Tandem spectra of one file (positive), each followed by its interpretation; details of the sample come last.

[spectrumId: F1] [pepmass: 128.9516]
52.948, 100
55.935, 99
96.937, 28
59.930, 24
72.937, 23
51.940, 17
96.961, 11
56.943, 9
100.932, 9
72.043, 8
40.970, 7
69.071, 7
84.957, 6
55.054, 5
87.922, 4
Likely inorganic or metal-containing ion. (p = 0.80).

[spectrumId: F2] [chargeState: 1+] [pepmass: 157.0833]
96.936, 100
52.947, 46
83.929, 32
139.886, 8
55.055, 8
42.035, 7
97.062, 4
Likely inorganic or metal-containing ion. (p = 0.80).

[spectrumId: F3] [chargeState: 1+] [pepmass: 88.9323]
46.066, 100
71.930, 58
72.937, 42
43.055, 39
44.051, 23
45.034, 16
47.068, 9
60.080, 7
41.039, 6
Probably not a sample metabolite as such: iron adduct ion, FeHO2+. (p = 0.97).

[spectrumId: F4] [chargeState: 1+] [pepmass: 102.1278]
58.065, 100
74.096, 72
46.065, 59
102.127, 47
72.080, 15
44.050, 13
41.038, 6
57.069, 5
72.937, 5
Assigned ions: 74.096 C4H12N+, 58.065 C3H8N+, 46.065 C2H8N+. [M+H]+ of C6H15N, probably Triethylamine, CCN(CC)CC. Class: Organonitrogen compounds. (p = 0.80).
Structure candidates for C6H15N [M+H]+, most likely first: Triethylamine, CCN(CC)CC 0.80; not listed 0.20

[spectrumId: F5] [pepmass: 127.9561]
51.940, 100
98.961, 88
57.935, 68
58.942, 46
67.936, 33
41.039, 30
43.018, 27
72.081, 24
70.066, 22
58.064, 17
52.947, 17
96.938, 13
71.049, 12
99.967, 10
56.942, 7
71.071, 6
Likely inorganic or metal-containing ion. (p = 0.80).

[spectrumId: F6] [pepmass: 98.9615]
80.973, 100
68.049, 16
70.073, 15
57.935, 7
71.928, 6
Likely inorganic or metal-containing ion. A better scan would help confirm this. (p = 0.78).

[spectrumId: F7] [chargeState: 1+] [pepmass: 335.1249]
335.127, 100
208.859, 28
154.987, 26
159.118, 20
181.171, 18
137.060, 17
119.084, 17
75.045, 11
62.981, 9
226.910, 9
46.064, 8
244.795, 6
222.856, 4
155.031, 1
Low-mass fragments fit 137.060 C8H9O2+, 46.064 C2H8N+.

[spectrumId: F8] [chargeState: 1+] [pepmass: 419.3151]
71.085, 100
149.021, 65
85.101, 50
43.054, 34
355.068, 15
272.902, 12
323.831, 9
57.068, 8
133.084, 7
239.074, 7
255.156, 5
Tentative composition C26H43O4+. This spectrum alone may not be enough to confirm it. (p = 0.76).

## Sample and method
Organism or sample type: Homo sapiens
Mass spectrometer: 6545 Q-TOF LC/MS
Data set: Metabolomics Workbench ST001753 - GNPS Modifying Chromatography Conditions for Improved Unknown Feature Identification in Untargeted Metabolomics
